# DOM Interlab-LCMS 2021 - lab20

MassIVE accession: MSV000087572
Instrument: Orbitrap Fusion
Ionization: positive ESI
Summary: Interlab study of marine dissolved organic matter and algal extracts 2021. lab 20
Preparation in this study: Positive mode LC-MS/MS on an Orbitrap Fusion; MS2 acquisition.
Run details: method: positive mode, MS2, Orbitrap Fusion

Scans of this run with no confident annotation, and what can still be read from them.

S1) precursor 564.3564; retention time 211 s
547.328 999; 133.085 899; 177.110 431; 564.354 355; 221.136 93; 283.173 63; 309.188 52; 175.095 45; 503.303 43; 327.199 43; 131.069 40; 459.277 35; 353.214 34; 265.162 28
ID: Likely dodecaethylene glycol, OCCOCCOCCOCCOCCOCCOCCOCCOCCOCCOCCOCCO (C24H50O13, [M+NH4]+). Class: Organooxygen compounds. Estimated probability 0.79.
Peak formulas, by exact mass: 133.085 C6H13O3+ from *CCOCCOCCO; 175.095 C8H15O4+; 177.110 C8H17O4+ from *CCOCCOCCOCCO; 221.136 C10H21O5+ from *CCOCCOCCOCCOCCO; 283.173 C12H27O7+ from *OCCOCCOCCOCCOCCOCCO; 309.188 C14H29O7+ from *CCOCCOCCOCCOCCOCCOCCO; 327.199 C14H31O8+ from *OCCOCCOCCOCCOCCOCCOCCO; 503.303 C22H47O12+ from *OCCOCCOCCOCCOCCOCCOCCOCCOCCOCCOCCO; 547.328 C24H51O13+ (NH3 lost); 564.354 C24H54NO13+ (precursor)
Chance of each structure for C24H50O13 [M+NH4]+: dodecaethylene glycol, OCCOCCOCCOCCOCCOCCOCCOCCOCCOCCOCCOCCO, p=79%; not listed, p=21%

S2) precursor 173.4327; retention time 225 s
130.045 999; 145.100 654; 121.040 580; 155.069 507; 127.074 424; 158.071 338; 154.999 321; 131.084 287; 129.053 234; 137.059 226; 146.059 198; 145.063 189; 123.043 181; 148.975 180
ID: No annotation.

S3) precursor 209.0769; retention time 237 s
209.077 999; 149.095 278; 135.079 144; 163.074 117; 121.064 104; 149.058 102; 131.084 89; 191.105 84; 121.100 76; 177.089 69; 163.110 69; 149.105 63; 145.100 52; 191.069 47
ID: Ion formula C9H14NaO4+; adduct and structure open. This ion alone may not settle the call.

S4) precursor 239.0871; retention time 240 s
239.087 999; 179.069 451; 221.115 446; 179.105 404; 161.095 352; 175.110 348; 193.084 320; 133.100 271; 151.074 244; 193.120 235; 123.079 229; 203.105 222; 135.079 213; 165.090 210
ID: Tentative composition C10H16NaO5+. This spectrum alone may not be enough to confirm it.

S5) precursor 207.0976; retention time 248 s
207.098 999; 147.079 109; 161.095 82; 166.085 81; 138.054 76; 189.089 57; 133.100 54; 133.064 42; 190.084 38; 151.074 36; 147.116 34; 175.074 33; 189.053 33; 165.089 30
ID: Ion formula C10H16NaO3+; adduct and structure open. This ion alone may not settle the call.

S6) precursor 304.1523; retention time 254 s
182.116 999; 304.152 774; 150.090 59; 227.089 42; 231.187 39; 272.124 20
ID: Likely Cocaine, COC(=O)C1C(OC(=O)c2ccccc2)CC2CCC1N2C (C17H21NO4, [M+H]+). Class: Benzene and substituted derivatives. Estimated probability 0.86.
Peak formulas, by exact mass: 150.090 C9H12NO+; 182.116 C10H16NO2+ from *C1CC2CCC(C1C(=O)OC)N2C; 304.152 C17H22NO4+ (precursor)
Chance of each structure for C17H21NO4 [M+H]+: Cocaine, COC(=O)C1C(OC(=O)c2ccccc2)CC2CCC1N2C, p=86%; not listed, p=14%

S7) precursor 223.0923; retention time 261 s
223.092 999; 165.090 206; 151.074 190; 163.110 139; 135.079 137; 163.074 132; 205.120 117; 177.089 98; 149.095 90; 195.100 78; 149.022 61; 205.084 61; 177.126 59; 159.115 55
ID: Tentative composition C10H16NaO4+. This ion alone may not settle the call. Estimated probability 0.76.
Peak formulas, by exact mass: 135.079 C9H11O+ (CH5NaO3 lost); 149.095 C10H13O+ (H3NaO3 lost); 151.074 C9H11O2+ (CH5NaO2 lost); 163.074 C10H11O2+ (H5NaO2 lost); 165.090 C10H13O2+ (H3NaO2 lost); 223.092 C10H16NaO4+ (precursor)

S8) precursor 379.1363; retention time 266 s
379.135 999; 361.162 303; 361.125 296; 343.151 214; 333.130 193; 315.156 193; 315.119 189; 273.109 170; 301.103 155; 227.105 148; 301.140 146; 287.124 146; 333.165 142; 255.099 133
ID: Tentative composition C19H23O8+. Estimated probability 0.72.
Peak formulas, by exact mass: 227.105 C15H15O2+; 255.099 C16H15O3+; 273.109 C16H17O4+; 301.140 C18H21O4+ (CH2O4 lost); 315.119 C18H19O5+ (CH2O2 + H2O lost); 333.130 C18H21O6+ (CH2O2 lost); 361.125 C19H21O7+ (H2O lost); 379.135 C19H23O8+ (precursor)

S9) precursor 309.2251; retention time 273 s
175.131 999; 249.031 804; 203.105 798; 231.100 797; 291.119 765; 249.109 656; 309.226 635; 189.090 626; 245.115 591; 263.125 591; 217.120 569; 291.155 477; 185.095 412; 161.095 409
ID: Ion formula C15H33O6+; adduct and structure open. A better scan would help confirm this. Some main peaks are unassigned, so the spectrum may be mixed.

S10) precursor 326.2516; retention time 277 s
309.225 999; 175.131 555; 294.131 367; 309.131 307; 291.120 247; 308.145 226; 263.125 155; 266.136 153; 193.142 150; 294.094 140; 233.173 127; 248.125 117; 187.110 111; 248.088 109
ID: Likely formula C15H32O6 ([M+NH4]+, ion C15H36NO6+).

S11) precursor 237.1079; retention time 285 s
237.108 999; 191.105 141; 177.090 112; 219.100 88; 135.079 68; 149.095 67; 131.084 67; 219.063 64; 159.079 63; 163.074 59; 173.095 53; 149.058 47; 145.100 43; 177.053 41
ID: Likely formula C11H18O4 ([M+Na]+, ion C11H18NaO4+). This ion alone may not settle the call. Estimated probability 0.92.
Peak formulas, by exact mass: 131.084 C10H11+; 135.079 C9H11O+; 145.100 C11H13+ (H5NaO4 lost); 149.058 C9H9O2+ (C2H9NaO2 lost); 149.095 C10H13O+ (CH5NaO3 lost); 159.079 C11H11O+ (H7NaO3 lost); 163.074 C10H11O2+ (CH7NaO2 lost); 177.090 C11H13O2+ (H5NaO2 lost); 237.108 C11H18NaO4+ (precursor)

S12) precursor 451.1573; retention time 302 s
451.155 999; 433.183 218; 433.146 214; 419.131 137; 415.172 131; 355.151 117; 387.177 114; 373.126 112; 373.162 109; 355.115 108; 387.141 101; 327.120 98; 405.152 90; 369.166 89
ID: Likely formula C22H26O10 ([M+H]+, ion C22H27O10+). Estimated probability 0.73.
Peak formulas, by exact mass: 327.120 C19H19O5+; 355.115 C20H19O6+ (C2H8O4 lost); 355.151 C21H23O5+ (CH4O5 lost); 373.126 C20H21O7+ (C2H6O3 lost); 373.162 C21H25O6+ (CH2O4 lost); 387.141 C21H23O7+ (CH2O2 + H2O lost); 405.152 C21H25O8+ (CH2O2 lost); 419.131 C21H23O9+ (CH4O lost); 433.146 C22H25O9+ (H2O lost); 451.155 C22H27O10+ (precursor)

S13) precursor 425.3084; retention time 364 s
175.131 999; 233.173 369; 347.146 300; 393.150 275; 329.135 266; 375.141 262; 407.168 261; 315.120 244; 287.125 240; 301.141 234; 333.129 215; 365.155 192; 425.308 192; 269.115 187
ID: [M+H]+ of C21H44O8; best candidate, uncertain: PPG (7), CC(O)COC(C)COC(C)COC(C)COC(C)COC(C)COC(C)CO. Some main peaks are unassigned, so the spectrum may be mixed.

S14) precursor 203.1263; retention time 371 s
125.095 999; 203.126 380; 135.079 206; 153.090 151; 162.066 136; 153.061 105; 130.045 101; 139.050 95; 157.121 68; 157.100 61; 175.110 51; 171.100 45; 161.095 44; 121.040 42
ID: [M+H]+ of C10H18O4; a weak lead is COC(=O)CCCCCCCC(=O)O or something close to it. Estimated probability 0.50.
Peak formulas, by exact mass: 125.095 C8H13O+ (C2H6O3 lost); 135.079 C9H11O+ (CH8O3 lost); 153.090 C9H13O2+ (CH6O2 lost); 157.121 C9H17O2+ (CH2O2 lost); 171.100 C9H15O3+ (CH4O lost); 203.126 C10H19O4+ (precursor)
Chance of each structure for C10H18O4 [M+H]+: COC(=O)CCCCCCCC(=O)O, p=21%; Sebacic acid, O=C(O)CCCCCCCCC(=O)O, p=9%; not listed, p=70%

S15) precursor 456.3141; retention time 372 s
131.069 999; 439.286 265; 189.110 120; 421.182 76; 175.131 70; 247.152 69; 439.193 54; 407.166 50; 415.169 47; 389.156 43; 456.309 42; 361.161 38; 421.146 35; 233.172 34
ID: Likely formula C21H42O9 ([M+NH4]+, ion C21H46NO9+). Estimated probability 0.80.
Peak formulas, by exact mass: 131.069 C6H11O3+; 175.131 C9H19O3+; 189.110 C9H17O4+; 247.152 C12H23O5+; 439.286 C21H43O9+ (NH3 lost); 456.309 C21H46NO9+ (precursor)

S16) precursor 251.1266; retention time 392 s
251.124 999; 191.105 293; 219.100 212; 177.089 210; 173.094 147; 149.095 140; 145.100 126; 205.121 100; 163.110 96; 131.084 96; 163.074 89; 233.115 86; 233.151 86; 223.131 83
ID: Losses from the precursor: H2O to 233.115, CH4O to 219.100, CH2O2 to 205.121, C2H4O2 to 191.105. Candidate ion formulas, none certain: C14H19O4+ (91% of fragment height). If right, neutral C14H18O4, [M+H]+. Assuming C14H19O4+: fragments: 233.115 C14H17O3+, 223.131 C13H19O3+, 219.100 C13H15O3+, 205.121 C13H17O2+, 191.105 C12H15O2+, 177.089 C11H13O2+, 173.094 C12H13O+, 163.110 C11H15O+, 163.074 C10H11O2+, 149.095 C10H13O+, 145.100 C11H13+, 131.084 C10H11+. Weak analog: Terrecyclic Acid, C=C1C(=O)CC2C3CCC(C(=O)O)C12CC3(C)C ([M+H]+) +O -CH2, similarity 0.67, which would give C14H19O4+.

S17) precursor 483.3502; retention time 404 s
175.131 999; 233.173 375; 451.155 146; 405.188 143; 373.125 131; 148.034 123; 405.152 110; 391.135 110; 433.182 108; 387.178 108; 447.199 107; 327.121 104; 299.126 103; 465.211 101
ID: Tentative composition C24H51O9+. A better scan would help confirm this.

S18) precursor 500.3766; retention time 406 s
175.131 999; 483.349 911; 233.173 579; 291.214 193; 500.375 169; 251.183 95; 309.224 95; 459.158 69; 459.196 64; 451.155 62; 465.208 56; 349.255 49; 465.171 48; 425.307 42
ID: [M+NH4]+ of C24H50O9; probably PPG (8), CC(O)COC(C)COC(C)COC(C)COC(C)COC(C)COC(C)COC(C)CO or a near isomer. Estimated probability 0.70.
Peak formulas, by exact mass: 175.131 C9H19O3+; 233.173 C12H25O4+; 251.183 C12H27O5+; 309.224 C15H33O6+; 425.307 C21H45O8+ (C3H9NO lost); 483.349 C24H51O9+ (NH3 lost); 500.375 C24H54NO9+ (precursor)
Chance of each structure for C24H50O9 [M+NH4]+: PPG (8), CC(O)COC(C)COC(C)COC(C)COC(C)COC(C)COC(C)COC(C)CO, p=14%; OCCCOCCCOCCCOCCCOCCCOCCCOCCCOCCCO, p=4%; not listed, p=82%

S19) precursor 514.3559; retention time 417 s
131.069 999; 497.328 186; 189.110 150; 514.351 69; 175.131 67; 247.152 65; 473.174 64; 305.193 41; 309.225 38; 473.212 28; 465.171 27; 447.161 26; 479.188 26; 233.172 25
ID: Tentative composition C24H52NO10+. Estimated probability 0.64.
Peak formulas, by exact mass: 131.069 C6H11O3+; 175.131 C9H19O3+; 189.110 C9H17O4+; 247.152 C12H23O5+; 497.328 C24H49O10+ (NH3 lost); 514.351 C24H52NO10+ (precursor)
Chance of each structure for C24H48O10 [M+NH4]+: CC(O)COC(C)COC(C)COC(C)COC(C)COC(C)COC(C)COC(C)C(=O)O (in silico), p=12%; not listed, p=88%

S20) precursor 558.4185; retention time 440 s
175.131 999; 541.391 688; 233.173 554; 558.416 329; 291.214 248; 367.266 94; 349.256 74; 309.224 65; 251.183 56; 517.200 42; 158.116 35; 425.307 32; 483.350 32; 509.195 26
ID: [M+NH4]+ of C27H56O10; a weak lead is PPG (9), CC(O)COC(C)COC(C)COC(C)COC(C)COC(C)COC(C)COC(C)COC(C)CO or something close to it. Estimated probability 0.55.
Peak formulas, by exact mass: 175.131 C9H19O3+; 233.173 C12H25O4+; 251.183 C12H27O5+; 291.214 C15H31O5+; 309.224 C15H33O6+; 367.266 C18H39O7+; 541.391 C27H57O10+ (NH3 lost); 558.416 C27H60NO10+ (precursor)
Chance of each structure for C27H56O10 [M+NH4]+: PPG (9), CC(O)COC(C)COC(C)COC(C)COC(C)COC(C)COC(C)COC(C)COC(C)CO, p=18%; not listed, p=82%

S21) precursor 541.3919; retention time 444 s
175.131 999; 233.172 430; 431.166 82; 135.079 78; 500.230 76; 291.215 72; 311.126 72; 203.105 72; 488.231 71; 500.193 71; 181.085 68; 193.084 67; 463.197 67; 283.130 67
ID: Low-mass fragments fit 135.079 C9H11O+. Candidate ion formulas, none certain: C27H57O10+ (67% of fragment height).

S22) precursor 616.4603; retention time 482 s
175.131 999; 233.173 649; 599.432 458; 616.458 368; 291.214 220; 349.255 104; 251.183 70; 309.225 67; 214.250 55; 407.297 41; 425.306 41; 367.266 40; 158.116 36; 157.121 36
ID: [M+NH4]+ of C30H62O11; probably PPG (10), CC(O)COC(C)COC(C)COC(C)COC(C)COC(C)COC(C)COC(C)COC(C)COC(C)CO or a near isomer. Estimated probability 0.71.
Peak formulas, by exact mass: 175.131 C9H19O3+; 214.250 C14H32N+; 233.173 C12H25O4+; 251.183 C12H27O5+; 291.214 C15H31O5+; 309.225 C15H33O6+; 425.306 C21H45O8+; 599.432 C30H63O11+ (NH3 lost); 616.458 C30H66NO11+ (precursor)
Chance of each structure for C30H62O11 [M+NH4]+: PPG (10), CC(O)COC(C)COC(C)COC(C)COC(C)COC(C)COC(C)COC(C)COC(C)COC(C)CO, p=28%; not listed, p=72%

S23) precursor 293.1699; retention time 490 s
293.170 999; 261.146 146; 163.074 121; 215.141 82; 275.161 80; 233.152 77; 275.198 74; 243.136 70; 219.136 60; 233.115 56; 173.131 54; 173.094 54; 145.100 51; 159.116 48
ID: Tentative composition C15H26NaO4+. This spectrum alone may not be enough to confirm it. Estimated probability 0.51.
Peak formulas, by exact mass: 145.100 C11H13+; 159.116 C12H15+; 173.094 C12H13O+; 173.131 C13H17+; 215.141 C15H19O+ (H7NaO3 lost); 219.136 C14H19O2+ (CH7NaO2 lost); 233.152 C15H21O2+ (H5NaO2 lost); 293.170 C15H26NaO4+ (precursor)

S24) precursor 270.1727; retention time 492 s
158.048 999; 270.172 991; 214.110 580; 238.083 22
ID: [M+H]+ of C12H23N5S; best candidate, uncertain: CSc1nc(NC(C)(C)C)nc(NC(C)(C)C)n1. Estimated probability 0.51.
Peak formulas, by exact mass: 214.110 C8H16N5S+ (C4H8 lost); 270.172 C12H24N5S+ (precursor)
Chance of each structure for C12H23N5S [M+H]+: CSc1nc(NC(C)(C)C)nc(NC(C)(C)C)n1, p=51%; not listed, p=49%

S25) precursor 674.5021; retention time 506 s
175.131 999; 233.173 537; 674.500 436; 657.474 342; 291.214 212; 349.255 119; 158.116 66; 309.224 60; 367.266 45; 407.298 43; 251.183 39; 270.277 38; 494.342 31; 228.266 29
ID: [M+NH4]+ of C33H68O12; a weak lead is PPG (11), CC(O)COC(C)COC(C)COC(C)COC(C)COC(C)COC(C)COC(C)COC(C)COC(C)COC(C)CO or something close to it. Estimated probability 0.60.
Peak formulas, by exact mass: 158.116 C8H16NO2+; 175.131 C9H19O3+; 233.173 C12H25O4+; 291.214 C15H31O5+; 309.224 C15H33O6+; 349.255 C18H37O6+; 367.266 C18H39O7+; 657.474 C33H69O12+ (NH3 lost); 674.500 C33H72NO12+ (precursor)
Chance of each structure for C33H68O12 [M+NH4]+: PPG (11), CC(O)COC(C)COC(C)COC(C)COC(C)COC(C)COC(C)COC(C)COC(C)COC(C)COC(C)CO, p=28%; not listed, p=72%

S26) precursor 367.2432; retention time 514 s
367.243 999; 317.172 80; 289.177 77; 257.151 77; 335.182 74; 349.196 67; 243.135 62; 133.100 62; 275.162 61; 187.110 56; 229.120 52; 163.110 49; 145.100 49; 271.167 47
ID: Tentative composition C19H36NaO5+. This ion alone may not settle the call.

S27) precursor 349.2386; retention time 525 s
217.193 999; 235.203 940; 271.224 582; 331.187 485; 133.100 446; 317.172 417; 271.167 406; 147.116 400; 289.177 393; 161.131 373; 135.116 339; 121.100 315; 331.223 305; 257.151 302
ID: Low-mass fragments fit 161.131 C12H17+, 147.116 C11H15+, 135.116 C10H15+, 133.100 C10H13+, 121.100 C9H13+.

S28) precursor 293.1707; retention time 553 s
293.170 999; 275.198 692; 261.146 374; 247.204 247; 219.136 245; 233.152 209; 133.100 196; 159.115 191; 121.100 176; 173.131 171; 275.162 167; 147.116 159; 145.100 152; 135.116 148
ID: Tentative composition C15H26NaO4+. This ion alone may not settle the call. Estimated probability 0.90.
Peak formulas, by exact mass: 121.100 C9H13+; 133.100 C10H13+; 135.116 C10H15+; 145.100 C11H13+; 147.116 C11H15+; 159.115 C12H15+; 173.131 C13H17+; 219.136 C14H19O2+ (CH7NaO2 lost); 233.152 C15H21O2+ (H5NaO2 lost); 293.170 C15H26NaO4+ (precursor)

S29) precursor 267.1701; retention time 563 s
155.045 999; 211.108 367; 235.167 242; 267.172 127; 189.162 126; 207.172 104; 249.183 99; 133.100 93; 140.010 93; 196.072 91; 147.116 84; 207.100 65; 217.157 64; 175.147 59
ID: Tentative composition C12H28O4P+. This spectrum alone may not be enough to confirm it. Estimated probability 0.72.
Peak formulas, by exact mass: 133.100 C10H13+; 147.116 C11H15+; 155.045 C4H12O4P+; 211.108 C8H20O4P+ (C4H8 lost); 267.172 C12H28O4P+ (precursor)
Chance of each structure for C12H27O4P [M+H]+: Tributyl phosphate, CCCCOP(=O)(OCCCC)OCCCC, p=29%; not listed, p=71%
